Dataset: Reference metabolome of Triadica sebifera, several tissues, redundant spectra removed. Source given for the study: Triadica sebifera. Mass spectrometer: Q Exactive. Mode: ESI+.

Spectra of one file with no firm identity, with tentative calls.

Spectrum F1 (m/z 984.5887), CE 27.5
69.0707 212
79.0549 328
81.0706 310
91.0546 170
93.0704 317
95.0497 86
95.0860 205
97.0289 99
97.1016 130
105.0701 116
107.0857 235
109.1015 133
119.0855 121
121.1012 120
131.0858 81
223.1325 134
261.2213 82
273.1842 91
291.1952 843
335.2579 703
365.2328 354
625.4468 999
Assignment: By mass alone: 131.0858 C10H11+, 121.1012 C9H13+, 119.0855 C9H11+, 109.1015 C8H13+, 107.0857 C8H11+, 105.0701 C8H9+, 97.1016 C7H13+, 97.0289 C5H5O2+, 95.0860 C7H11+, 95.0497 C6H7O+, 93.0704 C7H9+, 91.0546 C7H7+. Often a marker: 91.0546 (benzyl or tropylium); isomers are possible.

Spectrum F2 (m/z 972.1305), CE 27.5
69.0343 113 C4H5O+
81.0342 331 C5H5O+
109.0288 160 C6H5O2+
127.0392 82 C6H7O3+
147.0441 107 C9H7O2+
175.0389 132 C10H7O3+
193.0135 83 C9H5O5+
203.0340 260 C11H7O4+
219.0288 123 C11H7O5+
221.0084 185
221.0440 109 C11H9O5+
231.0288 332 C12H7O5+
247.0237 188 C12H7O6+
249.0401 83 C12H9O6+
257.0082 87
259.0237 363 C13H7O6+
275.0188 191 C13H7O7+
277.0343 999 C13H9O7+
303.0134 879
321.0244 163 C14H9O9+
339.0347 304 C14H11O10+
785.0822 651 C34H25O22+
Assignment: Tentatively O=C(O)CC1C(=O)Oc2c(O)c(O)cc3c2C1C(O)C(=O)OC1C2COC(=O)c4cc(O)c(O)c(O)c4-c4c(cc(O)c(O)c4O)C(=O)OC1C(OC3=O)C(OC(=O)c1cc(O)c(O)c(O)c1)O2 or a related isomer (C41H30O27, [M+NH4]+). Class: Tannins. Estimated probability 0.53.
Candidates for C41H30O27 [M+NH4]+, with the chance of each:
Chebulagic acid, O=C(O)CC1C(=O)OC2C3COC(=O)c4cc(O)c(O)c(O)c4-c4c(cc(O)c(O)c4O)C(=O)OC2C(OC(=O)c2cc(O)c(O)c4c2C1C(O)C(=O)O4)C(OC(=O)c1cc(O)c(O)c(O)c1)O3 (30%)
O=COCC1C(=O)OC2C3COC(=O)c4cc(O)c(O)c(O)c4-c4c(cc(O)c(O)c4O)C(=O)OC2C(OC(=O)c2cc(O)c(O)c4c2C1C(O)C(=O)O4)C(OC(=O)c1cc(O)c(O)c(O)c1)O3 (7%)
O=C(O)CC1C(=O)OC2C3COC(=O)c4cc(c(O)c(O)c4O)-c4c(cc(O)c(O)c4O)C(=O)OC2C(OC(=O)c2cc(O)c(O)c4c2C1C(O)C(=O)O4)C(OC(=O)c1cc(O)c(O)c(O)c1)O3 (7%)
O=C(O)CC1C(=O)OC2C3COC(=O)c4cc(O)c(O)c(O)c4-c4c(cc(O)c(O)c4O)C(=O)OC2C(OC(=O)c2cc(O)c(O)c4c2C1C(C(=O)O)O4)C(OC(=O)c1cc(O)c(O)c(O)c1)O3 (7%)
O=C(O)CC1C(=O)Oc2c(O)c(O)cc3c2C1C(O)C(=O)OC1C2COC(=O)c4cc(O)c(O)c(O)c4-c4c(cc(O)c(O)c4O)C(=O)OC1C(OC3=O)C(OC(=O)c1cc(O)c(O)c(O)c1)O2 (7%)
something else (42%)

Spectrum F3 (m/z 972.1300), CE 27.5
69.0343 101 C4H5O+
81.0342 226 C5H5O+
109.0288 132 C6H5O2+
127.0391 46 C6H7O3+
191.0340 94 C10H7O4+
203.0337 93 C11H7O4+
219.0291 114 C11H7O5+
221.0081 173
231.0287 207 C12H7O5+
247.0239 138 C12H7O6+
257.0082 67
259.0238 329 C13H7O6+
275.0186 205 C13H7O7+
276.0261 72
277.0342 999 C13H9O7+
278.0376 57
285.0028 45
303.0134 668
304.0163 58
321.0240 91 C14H9O9+
339.0343 166 C14H11O10+
785.0814 461
Assignment: Tentatively O=C(O)CC1C(=O)Oc2c(O)c(O)cc3c2C1C(O)C(=O)OC1C2COC(=O)c4cc(O)c(O)c(O)c4-c4c(cc(O)c(O)c4O)C(=O)OC1C(OC3=O)C(OC(=O)c1cc(O)c(O)c(O)c1)O2 or a related isomer (C41H30O27, [M+NH4]+). Class: Tannins. Estimated probability 0.53.
Candidates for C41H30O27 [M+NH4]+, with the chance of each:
Chebulagic acid, O=C(O)CC1C(=O)OC2C3COC(=O)c4cc(O)c(O)c(O)c4-c4c(cc(O)c(O)c4O)C(=O)OC2C(OC(=O)c2cc(O)c(O)c4c2C1C(O)C(=O)O4)C(OC(=O)c1cc(O)c(O)c(O)c1)O3 (30%)
O=COCC1C(=O)OC2C3COC(=O)c4cc(O)c(O)c(O)c4-c4c(cc(O)c(O)c4O)C(=O)OC2C(OC(=O)c2cc(O)c(O)c4c2C1C(O)C(=O)O4)C(OC(=O)c1cc(O)c(O)c(O)c1)O3 (7%)
O=C(O)CC1C(=O)OC2C3COC(=O)c4cc(c(O)c(O)c4O)-c4c(cc(O)c(O)c4O)C(=O)OC2C(OC(=O)c2cc(O)c(O)c4c2C1C(O)C(=O)O4)C(OC(=O)c1cc(O)c(O)c(O)c1)O3 (7%)
O=C(O)CC1C(=O)OC2C3COC(=O)c4cc(O)c(O)c(O)c4-c4c(cc(O)c(O)c4O)C(=O)OC2C(OC(=O)c2cc(O)c(O)c4c2C1C(C(=O)O)O4)C(OC(=O)c1cc(O)c(O)c(O)c1)O3 (7%)
O=C(O)CC1C(=O)Oc2c(O)c(O)cc3c2C1C(O)C(=O)OC1C2COC(=O)c4cc(O)c(O)c(O)c4-c4c(cc(O)c(O)c4O)C(=O)OC1C(OC3=O)C(OC(=O)c1cc(O)c(O)c(O)c1)O2 (7%)
something else (42%)

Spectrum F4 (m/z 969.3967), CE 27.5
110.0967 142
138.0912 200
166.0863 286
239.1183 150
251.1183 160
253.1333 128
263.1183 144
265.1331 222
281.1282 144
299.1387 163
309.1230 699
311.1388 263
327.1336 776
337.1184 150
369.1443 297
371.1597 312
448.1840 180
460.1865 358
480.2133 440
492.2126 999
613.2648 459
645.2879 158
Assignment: By mass alone: 138.0912 C8H12NO+, 110.0967 C7H12N+.

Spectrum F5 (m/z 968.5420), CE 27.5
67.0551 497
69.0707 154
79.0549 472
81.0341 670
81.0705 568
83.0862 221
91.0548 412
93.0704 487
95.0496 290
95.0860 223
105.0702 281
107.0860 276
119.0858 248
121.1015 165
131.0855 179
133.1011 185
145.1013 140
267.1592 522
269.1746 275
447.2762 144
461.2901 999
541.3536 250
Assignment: By mass alone: 145.1013 C11H13+, 133.1011 C10H13+, 131.0855 C10H11+, 121.1015 C9H13+, 119.0858 C9H11+, 107.0860 C8H11+, 105.0702 C8H9+, 95.0860 C7H11+, 95.0496 C6H7O+, 93.0704 C7H9+, 91.0548 C7H7+. Often a marker: 91.0548 (benzyl or tropylium); isomers are possible.

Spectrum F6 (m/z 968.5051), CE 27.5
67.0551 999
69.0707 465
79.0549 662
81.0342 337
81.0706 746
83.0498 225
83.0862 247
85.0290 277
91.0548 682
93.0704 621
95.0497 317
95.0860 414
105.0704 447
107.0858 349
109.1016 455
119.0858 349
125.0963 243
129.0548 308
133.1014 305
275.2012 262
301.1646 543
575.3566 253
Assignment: By mass alone: 133.1014 C10H13+, 129.0548 C6H9O3+, 125.0963 C8H13O+, 119.0858 C9H11+, 109.1016 C8H13+, 107.0858 C8H11+, 105.0704 C8H9+, 95.0860 C7H11+, 95.0497 C6H7O+, 93.0704 C7H9+, 91.0548 C7H7+, 85.0290 C4H5O2+. Often a marker: 91.0548 (benzyl or tropylium); isomers are possible.

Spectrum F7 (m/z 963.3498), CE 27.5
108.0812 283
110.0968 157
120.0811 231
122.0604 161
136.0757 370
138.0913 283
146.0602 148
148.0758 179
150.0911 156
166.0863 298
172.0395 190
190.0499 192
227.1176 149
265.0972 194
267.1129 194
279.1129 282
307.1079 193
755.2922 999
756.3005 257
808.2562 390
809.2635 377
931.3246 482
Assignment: Losses from the precursor: CH4O to 931.3246. By mass alone: 150.0911 C9H12NO+, 138.0913 C8H12NO+, 136.0757 C8H10NO+, 122.0604 C7H8NO+, 120.0811 C8H10N+, 110.0968 C7H12N+, 108.0812 C7H10N+. Often a marker: 136.0757 (tyrosine immonium), 120.0811 (phenylalanine immonium); isomers are possible.

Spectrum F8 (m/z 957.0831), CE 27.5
69.0343 383 C4H5O+
81.0341 999 C5H5O+
109.0287 605 C6H5O2+
193.0132 399 C9H5O5+
217.0131 350
219.0288 289 C11H7O5+
221.0081 457
235.0234 356 C11H7O6+
245.0081 295
247.0236 316 C12H7O6+
273.0030 347
275.0184 305 C13H7O7+
303.0134 598
319.0085 287
328.9923 299
337.0186 786 C14H9O10+
345.0238 325 C16H9O9+
359.0030 293
371.0019 345
397.0191 379
451.0501 305 C19H15O13+
477.0294 504 C20H13O14+
Assignment: Ion formula probably C40H29O28+. Class: Tannins. Estimated probability 0.79.
